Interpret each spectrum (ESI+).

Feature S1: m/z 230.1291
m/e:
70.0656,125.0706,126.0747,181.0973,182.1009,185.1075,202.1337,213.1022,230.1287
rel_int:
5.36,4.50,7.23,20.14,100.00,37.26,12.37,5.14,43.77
Ion formula probably C13H16N3O+. Some main peaks are unassigned, so the spectrum may be mixed. It comes off at 74 s.

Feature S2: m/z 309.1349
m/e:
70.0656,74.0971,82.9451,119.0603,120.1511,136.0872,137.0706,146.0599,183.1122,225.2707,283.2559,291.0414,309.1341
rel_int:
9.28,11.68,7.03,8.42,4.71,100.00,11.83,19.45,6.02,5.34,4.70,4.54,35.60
Likely formula C17H16N4O2 ([M+H]+, ion C17H17N4O2+). It comes off at 74 s.
Peaks:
70.0656 = C4H8N+
119.0603 = C7H7N2+
136.0872 = C7H10N3+
137.0706 = C7H9N2O+
146.0599 = C9H8NO+
309.1341 = precursor

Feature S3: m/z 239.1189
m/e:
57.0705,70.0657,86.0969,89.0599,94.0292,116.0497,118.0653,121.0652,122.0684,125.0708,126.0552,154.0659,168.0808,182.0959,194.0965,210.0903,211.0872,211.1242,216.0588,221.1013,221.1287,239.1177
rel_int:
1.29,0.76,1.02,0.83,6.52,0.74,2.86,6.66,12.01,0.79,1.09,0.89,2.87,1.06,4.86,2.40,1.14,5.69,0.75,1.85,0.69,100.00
Losses from the precursor: CO to 211.1242. Fragments with one fitting formula: 154.0659 C11H8N+, 121.0652 C8H9O+, 118.0653 C8H8N+, 116.0497 C8H6N+, 94.0292 C5H4NO+, 86.0969 C5H12N+, 70.0657 C4H8N+. Formula: undetermined. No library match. It comes off at 75 s.

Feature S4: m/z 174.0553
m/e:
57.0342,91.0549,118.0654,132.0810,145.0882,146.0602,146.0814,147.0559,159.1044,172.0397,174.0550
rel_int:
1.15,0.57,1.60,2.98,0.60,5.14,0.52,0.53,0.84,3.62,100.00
Ion formula probably C10H8NO2+. It comes off at 77 s.

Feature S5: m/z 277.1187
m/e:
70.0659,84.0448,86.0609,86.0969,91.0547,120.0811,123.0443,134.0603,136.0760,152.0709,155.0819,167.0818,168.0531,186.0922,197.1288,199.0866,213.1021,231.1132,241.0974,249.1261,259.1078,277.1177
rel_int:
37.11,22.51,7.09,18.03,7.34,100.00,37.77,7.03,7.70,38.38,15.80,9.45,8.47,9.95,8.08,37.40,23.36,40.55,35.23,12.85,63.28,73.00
[M+H]+ of C14H16N2O4; a weak lead is JS-3, O=C1NC(Cc2ccc(O)c(O)c2)C(=O)N2CCCC12 or something close to it. It comes off at 77 s.
Peaks:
70.0659 = C4H8N+
84.0448 = C4H6NO+
86.0609 = C4H8NO+
86.0969 = C5H12N+
91.0547 = C7H7+
120.0811 = C8H10N+
123.0443 = C7H7O2+
134.0603 = C8H8NO+
136.0760 = C8H10NO+
152.0709 = C8H10NO2+
155.0819 = C7H11N2O2+
167.0818 = C8H11N2O2+
186.0922 = C12H12NO+ (C2H5NO3 lost)
199.0866 = C12H11N2O+ (C2H6O3 lost)
213.1021 = C13H13N2O+ (CH2O2 + H2O lost)
231.1132 = C13H15N2O2+ (CH2O2 lost)
241.0974 = C14H13N2O2+ (2 H2O lost)
259.1078 = C14H15N2O3+ (H2O lost)
277.1177 = precursor
Possible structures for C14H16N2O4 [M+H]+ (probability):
JS-3, O=C1NC(Cc2ccc(O)c(O)c2)C(=O)N2CCCC12, p=0.29
none of these, p=0.71

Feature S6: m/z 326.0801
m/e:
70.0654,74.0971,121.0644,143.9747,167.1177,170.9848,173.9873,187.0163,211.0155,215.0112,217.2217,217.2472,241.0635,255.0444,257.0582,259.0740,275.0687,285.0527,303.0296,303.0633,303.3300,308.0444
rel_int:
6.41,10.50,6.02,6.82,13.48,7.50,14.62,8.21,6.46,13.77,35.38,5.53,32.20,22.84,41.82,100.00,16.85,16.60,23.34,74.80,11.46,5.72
Probably not a sample metabolite as such: iron adduct ion, FeC12H20N3O4+. It comes off at 77 s.

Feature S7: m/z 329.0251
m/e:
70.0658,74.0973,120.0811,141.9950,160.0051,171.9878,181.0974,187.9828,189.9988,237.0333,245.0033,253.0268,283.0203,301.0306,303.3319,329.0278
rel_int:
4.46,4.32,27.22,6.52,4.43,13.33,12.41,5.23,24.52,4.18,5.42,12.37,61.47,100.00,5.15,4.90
Losses from the precursor: CO to 301.0306, CH2O2 to 283.0203. Fragments with one fitting formula: 120.0811 C8H10N+. Often a marker: 120.0811 (phenylalanine immonium); isomers are possible. Formula: undetermined. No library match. It comes off at 78 s.

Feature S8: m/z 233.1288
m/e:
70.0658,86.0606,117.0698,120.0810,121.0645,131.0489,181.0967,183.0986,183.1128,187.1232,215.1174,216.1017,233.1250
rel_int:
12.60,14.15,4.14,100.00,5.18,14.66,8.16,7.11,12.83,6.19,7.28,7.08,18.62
Likely formula C13H16N2O2 ([M+H]+, ion C13H17N2O2+). Class: Carboxylic acids and derivatives. It comes off at 79 s.
Peaks:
70.0658 = C4H8N+
86.0606 = C4H8NO+
117.0698 = C9H9+
120.0810 = C8H10N+
121.0645 = C8H9O+
131.0489 = C9H7O+
181.0967 = C9H13N2O2+ (C4H4 lost)
183.1128 = C9H15N2O2+ (C4H2 lost)
187.1232 = C12H15N2+ (CH2O2 lost)
215.1174 = C13H15N2O+ (H2O lost)
216.1017 = C13H14NO2+ (NH3 lost)
Possible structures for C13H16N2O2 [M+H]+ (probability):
NC(Cc1ccccc1)C(=O)N1CCCC1=O (in silico), p=0.09
3-benzyl-1,6-dimethylpiperazine-2,5-dione, CC1C(=O)NC(Cc2ccccc2)C(=O)N1C, p=0.04
none of these, p=0.87

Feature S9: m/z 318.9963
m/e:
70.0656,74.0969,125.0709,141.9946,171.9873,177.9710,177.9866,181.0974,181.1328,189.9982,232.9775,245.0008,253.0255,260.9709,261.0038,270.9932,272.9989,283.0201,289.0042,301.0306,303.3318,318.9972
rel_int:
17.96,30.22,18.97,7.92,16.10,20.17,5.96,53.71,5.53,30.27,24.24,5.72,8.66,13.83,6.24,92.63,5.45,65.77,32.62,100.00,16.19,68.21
Losses from the precursor: HCl to 283.0201, CH4S to 270.9932. Fragments with one fitting formula: 74.0969 C4H12N+, 70.0656 C4H8N+. Often a marker: 70.0656 (proline immonium); isomers are possible. Formula: undetermined. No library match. It comes off at 79 s.

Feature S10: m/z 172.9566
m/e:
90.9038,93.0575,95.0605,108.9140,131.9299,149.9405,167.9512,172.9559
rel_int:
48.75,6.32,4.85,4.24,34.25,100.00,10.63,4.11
Likely inorganic or metal-containing ion. It comes off at 82 s.

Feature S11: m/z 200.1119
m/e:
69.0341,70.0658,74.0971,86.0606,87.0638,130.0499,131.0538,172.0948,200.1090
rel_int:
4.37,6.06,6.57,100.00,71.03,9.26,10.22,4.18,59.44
Fragments with one fitting formula: 86.0606 C4H8NO+. Formula: undetermined. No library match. It comes off at 82 s.

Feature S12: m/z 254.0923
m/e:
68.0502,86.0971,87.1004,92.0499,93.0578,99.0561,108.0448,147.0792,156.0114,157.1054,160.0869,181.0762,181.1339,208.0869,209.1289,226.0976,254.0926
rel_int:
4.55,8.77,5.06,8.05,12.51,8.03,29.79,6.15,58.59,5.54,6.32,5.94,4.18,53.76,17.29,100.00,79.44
Likely formula C14H11N3O2 ([M+H]+, ion C14H12N3O2+). It comes off at 82 s.
Peaks:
68.0502 = C4H6N+
92.0499 = C6H6N+
93.0578 = C6H7N+•
99.0561 = C4H7N2O+
108.0448 = C6H6NO+
181.0762 = C12H9N2+ (C2H3NO2 lost)
208.0869 = C13H10N3+ (CH2O2 lost)
226.0976 = C13H12N3O+ (CO lost)
254.0926 = precursor

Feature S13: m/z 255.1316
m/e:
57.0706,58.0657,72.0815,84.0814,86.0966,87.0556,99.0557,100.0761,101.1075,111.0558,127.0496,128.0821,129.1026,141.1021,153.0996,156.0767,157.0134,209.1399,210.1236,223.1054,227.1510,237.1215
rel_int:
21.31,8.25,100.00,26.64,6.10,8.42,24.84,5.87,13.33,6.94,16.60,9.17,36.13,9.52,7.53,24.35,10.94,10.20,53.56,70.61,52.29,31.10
Ion formula probably C10H20N2NaO4+. The call may need more than this one scan. It comes off at 86 s.
Peaks:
57.0706 = C4H9+
58.0657 = C3H8N+
72.0815 = C4H10N+
84.0814 = C5H10N+
86.0966 = C5H12N+
87.0556 = C3H7N2O+
99.0557 = C4H7N2O+
100.0761 = C5H10NO+
101.1075 = C5H13N2+
111.0558 = C5H7N2O+
127.0496 = C5H7N2O2+
129.1026 = C6H13N2O+
141.1021 = C7H13N2O+
153.0996 = C6H14N2NaO+
223.1054 = C9H16N2NaO3+ (CH4O lost)
237.1215 = C10H18N2NaO3+ (H2O lost)

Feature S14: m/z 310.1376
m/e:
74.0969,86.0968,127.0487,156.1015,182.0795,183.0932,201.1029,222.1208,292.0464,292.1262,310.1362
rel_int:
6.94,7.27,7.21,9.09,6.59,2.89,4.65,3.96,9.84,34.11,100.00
Fragments with one fitting formula: 86.0968 C5H12N+, 74.0969 C4H12N+. Often a marker: 86.0968 (leucine or isoleucine immonium); isomers are possible. Formula: undetermined. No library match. It comes off at 86 s.

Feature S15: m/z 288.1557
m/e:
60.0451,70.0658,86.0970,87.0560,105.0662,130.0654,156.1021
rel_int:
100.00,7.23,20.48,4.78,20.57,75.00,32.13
Ion formula probably C12H22N3O5+. Another ion of the same compound would help confirm this. It comes off at 86 s.
Peaks:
60.0451 = C2H6NO+
70.0658 = C4H8N+
86.0970 = C5H12N+
87.0560 = C3H7N2O+
105.0662 = C3H9N2O2+
130.0654 = C9H8N+
156.1021 = C8H14NO2+

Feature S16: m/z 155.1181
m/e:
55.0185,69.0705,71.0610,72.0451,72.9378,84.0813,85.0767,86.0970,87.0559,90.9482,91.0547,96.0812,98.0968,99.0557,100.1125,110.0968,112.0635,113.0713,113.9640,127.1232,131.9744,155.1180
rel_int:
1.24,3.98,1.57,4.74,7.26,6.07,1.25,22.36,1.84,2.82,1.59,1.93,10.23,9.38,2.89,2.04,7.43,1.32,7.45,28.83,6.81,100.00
Likely formula C8H14N2O ([M+H]+, ion C8H15N2O+). It comes off at 86 s.
Peaks:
55.0185 = C3H3O+
69.0705 = C5H9+ (C3H6N2O lost)
71.0610 = C3H7N2+ (C5H8O lost)
72.0451 = C3H6NO+ (C5H9N lost)
84.0813 = C5H10N+ (C3H5NO lost)
85.0767 = C4H9N2+ (C4H6O lost)
86.0970 = C5H12N+ (C3H3NO lost)
87.0559 = C3H7N2O+ (C5H8 lost)
91.0547 = C7H7+ (CH8N2O lost)
96.0812 = C6H10N+ (C2H5NO lost)
98.0968 = C6H12N+ (C2H3NO lost)
99.0557 = C4H7N2O+ (C4H8 lost)
100.1125 = C6H14N+ (C2HNO lost)
110.0968 = C7H12N+ (CH3NO lost)
113.0713 = C5H9N2O+ (C3H6 lost)
127.1232 = C7H15N2+ (CO lost)
155.1180 = precursor

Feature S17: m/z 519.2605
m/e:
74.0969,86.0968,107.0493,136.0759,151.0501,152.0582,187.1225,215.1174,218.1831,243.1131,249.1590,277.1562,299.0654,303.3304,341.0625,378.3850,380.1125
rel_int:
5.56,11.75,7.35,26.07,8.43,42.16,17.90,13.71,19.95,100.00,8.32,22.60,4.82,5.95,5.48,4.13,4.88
Ion formula probably C29H35N4O5+. It comes off at 89 s.
Peaks:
74.0969 = C4H12N+
86.0968 = C5H12N+
107.0493 = C7H7O+
136.0759 = C8H10NO+
151.0501 = C7H7N2O2+
152.0582 = C7H8N2O2+•
187.1225 = C12H15N2+
215.1174 = C13H15N2O+
243.1131 = C14H15N2O2+
277.1562 = C15H21N2O3+

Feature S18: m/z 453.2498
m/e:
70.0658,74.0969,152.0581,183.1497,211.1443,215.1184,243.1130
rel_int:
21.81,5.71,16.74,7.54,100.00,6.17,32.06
Ion formula probably C25H33N4O4+. It comes off at 89 s.
Peaks:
70.0658 = C4H8N+
74.0969 = C4H12N+
152.0581 = C7H8N2O2+•
183.1497 = C10H19N2O+
211.1443 = C11H19N2O2+
215.1184 = C13H15N2O+
243.1130 = C14H15N2O2+

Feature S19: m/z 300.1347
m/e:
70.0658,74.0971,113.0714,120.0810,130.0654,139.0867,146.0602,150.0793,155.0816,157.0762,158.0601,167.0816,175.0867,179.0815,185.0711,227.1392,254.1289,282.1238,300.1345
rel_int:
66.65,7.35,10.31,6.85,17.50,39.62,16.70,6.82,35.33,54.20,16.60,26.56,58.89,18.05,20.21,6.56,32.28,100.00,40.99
[M+H]+ of C16H17N3O3; a weak lead is O=C1C2CC3(O)c4ccccc4NC3N2C(=O)C2CCCN12 or something close to it. Class: Indoles and derivatives. It comes off at 92 s.
Peaks:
70.0658 = C4H8N+
74.0971 = C4H12N+
113.0714 = C5H9N2O+
120.0810 = C8H10N+
130.0654 = C9H8N+
139.0867 = C7H11N2O+
146.0602 = C9H8NO+
155.0816 = C7H11N2O2+
157.0762 = C10H9N2+
158.0601 = C10H8NO+
167.0816 = C8H11N2O2+
175.0867 = C10H11N2O+
179.0815 = C9H11N2O2+
185.0711 = C11H9N2O+
254.1289 = C15H16N3O+ (CH2O2 lost)
282.1238 = C16H16N3O2+ (H2O lost)
300.1345 = precursor
Possible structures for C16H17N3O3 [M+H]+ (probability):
O=C1C2CC3(O)c4ccccc4NC3N2C(=O)C2CCCN12, p=0.53
none of these, p=0.47

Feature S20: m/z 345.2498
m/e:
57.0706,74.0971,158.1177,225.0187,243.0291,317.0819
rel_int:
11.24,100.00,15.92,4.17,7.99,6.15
Fragments with one fitting formula: 158.1177 C8H16NO2+, 74.0971 C4H12N+. Formula candidates: C16H33N4O4+ 0.47. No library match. It comes off at 96 s.

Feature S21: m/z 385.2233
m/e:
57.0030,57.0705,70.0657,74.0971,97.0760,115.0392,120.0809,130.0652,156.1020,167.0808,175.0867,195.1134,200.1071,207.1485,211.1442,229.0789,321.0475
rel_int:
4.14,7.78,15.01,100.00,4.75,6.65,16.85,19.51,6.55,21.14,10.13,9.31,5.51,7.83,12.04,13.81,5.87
Fragments with one fitting formula: 156.1020 C8H14NO2+, 130.0652 C9H8N+, 120.0809 C8H10N+, 115.0392 C5H7O3+, 70.0657 C4H8N+. Often a marker: 130.0652 (indole methylene), 120.0809 (phenylalanine immonium), 70.0657 (proline immonium); isomers are possible. Formula: undetermined. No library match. It comes off at 96 s.

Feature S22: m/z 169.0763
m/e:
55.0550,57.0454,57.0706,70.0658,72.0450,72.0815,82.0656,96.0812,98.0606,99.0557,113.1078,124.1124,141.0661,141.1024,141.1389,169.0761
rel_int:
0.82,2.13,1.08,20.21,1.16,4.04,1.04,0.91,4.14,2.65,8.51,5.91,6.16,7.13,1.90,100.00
Ion formula probably C11H9N2+. The call may need more than this one scan. It comes off at 97 s.

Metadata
Sample origin: Bacillus subtilis
Study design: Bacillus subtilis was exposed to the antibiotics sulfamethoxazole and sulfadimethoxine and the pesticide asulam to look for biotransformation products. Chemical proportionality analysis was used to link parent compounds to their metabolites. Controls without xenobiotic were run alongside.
This injection: treatment: sulfadimethoxine
Data set: ChemProp2-Xenobiotic Metabolism
